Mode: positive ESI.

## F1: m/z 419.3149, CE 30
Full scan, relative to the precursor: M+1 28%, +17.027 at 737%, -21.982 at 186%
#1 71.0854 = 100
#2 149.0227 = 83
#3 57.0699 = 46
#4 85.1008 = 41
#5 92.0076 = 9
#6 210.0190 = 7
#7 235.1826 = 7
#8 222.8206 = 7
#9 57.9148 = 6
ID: Ion C26H43O4+, likely [M+H]+ of C26H42O4; structure open. Class: Benzene and substituted derivatives. Confidence 0.97. tR 22.2 min.
Annotated peaks: 57.0699 = C4H9+ | 71.0854 = C5H11+ | 85.1008 = C6H13+ | 149.0227 = C8H5O3+
Ranked candidates for C26H42O4 [M+H]+: 0.30 Diisononyl phthalate, CC(C)CCCCCCOC(=O)c1ccccc1C(=O)OCCCCCCC(C)C | 0.05 Bis(3,5,5-trimethylhexyl) phthalate, CC(CCOC(=O)c1ccccc1C(=O)OCCC(C)CC(C)(C)C)CC(C)(C)C | 0.03 bis(2,4-dimethylheptyl) benzene-1,2-dicarboxylate, CCCC(C)CC(C)COC(=O)c1ccccc1C(=O)OCC(C)CC(C)CCC | 0.62 not listed

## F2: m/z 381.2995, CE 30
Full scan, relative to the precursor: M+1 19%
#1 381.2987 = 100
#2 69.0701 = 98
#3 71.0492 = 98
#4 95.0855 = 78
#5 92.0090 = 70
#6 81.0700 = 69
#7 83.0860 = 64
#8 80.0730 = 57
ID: Best ion formula, uncertain: C23H41O4+. tR 22.2 min.
Annotated peaks: 69.0701 = C5H9+ | 71.0492 = C4H7O+ | 81.0700 = C6H9+ | 83.0860 = C6H11+ | 95.0855 = C7H11+ | 381.2987 = C23H41O4+ (precursor)

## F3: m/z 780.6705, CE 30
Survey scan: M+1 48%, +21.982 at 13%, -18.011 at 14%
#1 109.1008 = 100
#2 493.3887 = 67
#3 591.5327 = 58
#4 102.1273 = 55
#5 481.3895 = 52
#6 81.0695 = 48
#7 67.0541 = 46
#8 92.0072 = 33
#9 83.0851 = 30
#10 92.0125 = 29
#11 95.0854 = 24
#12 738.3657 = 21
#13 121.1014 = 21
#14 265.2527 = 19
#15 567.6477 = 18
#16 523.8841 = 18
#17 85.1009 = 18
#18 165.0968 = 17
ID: Best ion formula, uncertain: C47H90NO7+. Confidence 0.60. tR 22.2 min.
Annotated peaks: 67.0541 = C5H7+ | 81.0695 = C6H9+ | 83.0851 = C6H11+ | 85.1009 = C6H13+ | 95.0854 = C7H11+ | 102.1273 = C6H16N+ | 109.1008 = C8H13+ | 121.1014 = C9H13+ | 265.2527 = C18H33O+ | 493.3887 = C30H53O5+ | 591.5327 = C38H71O4+

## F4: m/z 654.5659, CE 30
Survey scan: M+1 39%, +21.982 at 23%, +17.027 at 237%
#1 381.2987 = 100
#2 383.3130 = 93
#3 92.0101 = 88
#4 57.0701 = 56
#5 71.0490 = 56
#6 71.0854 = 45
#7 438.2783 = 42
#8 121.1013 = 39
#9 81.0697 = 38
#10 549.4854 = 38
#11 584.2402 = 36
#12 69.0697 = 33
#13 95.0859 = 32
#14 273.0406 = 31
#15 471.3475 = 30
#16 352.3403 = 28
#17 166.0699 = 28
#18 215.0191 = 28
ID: Best ion formula, uncertain: C39H76NO6+. Confidence 0.79. tR 22.2 min.
Annotated peaks: 57.0701 = C4H9+ | 69.0697 = C5H9+ | 71.0490 = C4H7O+ | 71.0854 = C5H11+ | 81.0697 = C6H9+ | 95.0859 = C7H11+ | 121.1013 = C9H13+ | 166.0699 = C5H12NO5+ | 381.2987 = C23H41O4+ | 549.4854 = C35H65O4+

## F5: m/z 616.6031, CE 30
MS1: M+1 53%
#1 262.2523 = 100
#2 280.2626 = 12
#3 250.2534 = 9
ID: Tentatively the lipid Cer 41:2;O2 (C41H79NO3, [M+H-H2O]+). Confidence 0.56. tR 22.2 min.
Annotated peaks: 262.2523 = C18H32N+ | 280.2626 = C18H34NO+

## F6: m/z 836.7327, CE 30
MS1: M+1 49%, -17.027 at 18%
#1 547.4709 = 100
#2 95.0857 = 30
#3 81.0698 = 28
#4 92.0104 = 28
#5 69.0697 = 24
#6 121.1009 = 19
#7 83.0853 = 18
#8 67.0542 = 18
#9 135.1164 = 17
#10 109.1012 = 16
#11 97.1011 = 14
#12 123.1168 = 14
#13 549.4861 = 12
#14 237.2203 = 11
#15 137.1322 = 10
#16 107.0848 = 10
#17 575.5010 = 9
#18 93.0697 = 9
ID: Ion C51H98NO7+, likely [M+NH4]+ of C51H94O7; structure open. Class: Glycerolipids. Confidence 0.78. tR 22.2 min.
Annotated peaks: 67.0542 = C5H7+ | 69.0697 = C5H9+ | 81.0698 = C6H9+ | 83.0853 = C6H11+ | 93.0697 = C7H9+ | 95.0857 = C7H11+ | 97.1011 = C7H13+ | 107.0848 = C8H11+ | 109.1012 = C8H13+ | 121.1009 = C9H13+ | 123.1168 = C9H15+ | 135.1164 = C10H15+ | 137.1322 = C10H17+ | 237.2203 = C16H29O+ | 547.4709 = C35H63O4+ | 549.4861 = C35H65O4+ | 575.5010 = C37H67O4+

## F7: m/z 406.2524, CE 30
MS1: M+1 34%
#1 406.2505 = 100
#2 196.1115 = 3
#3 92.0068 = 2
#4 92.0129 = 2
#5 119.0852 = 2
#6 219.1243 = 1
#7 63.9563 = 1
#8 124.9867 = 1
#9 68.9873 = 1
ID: Best ion formula, uncertain: C30H32N+. This scan alone may not settle the call. tR 22.2 min.

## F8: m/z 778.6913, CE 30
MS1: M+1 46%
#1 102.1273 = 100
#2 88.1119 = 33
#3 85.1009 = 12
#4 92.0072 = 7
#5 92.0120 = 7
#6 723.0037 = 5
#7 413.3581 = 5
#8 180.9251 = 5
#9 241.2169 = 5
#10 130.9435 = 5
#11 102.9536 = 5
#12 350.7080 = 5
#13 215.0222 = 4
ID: Best ion formula, uncertain: C48H92NO6+. This scan alone may not settle the call. Confidence 0.83. tR 22.2 min.
Annotated peaks: 85.1009 = C6H13+ | 88.1119 = C5H14N+ | 102.1273 = C6H16N+

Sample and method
Sample origin: Mus musculus
Mass spectrometer: Thermo Q Exactive Orbitrap
Treatment: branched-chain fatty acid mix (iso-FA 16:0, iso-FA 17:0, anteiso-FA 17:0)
Time: 96 h
Strain: 3T3-L1
Material: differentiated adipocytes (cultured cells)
Dose: 100 uM
Genotype: wild type
Project: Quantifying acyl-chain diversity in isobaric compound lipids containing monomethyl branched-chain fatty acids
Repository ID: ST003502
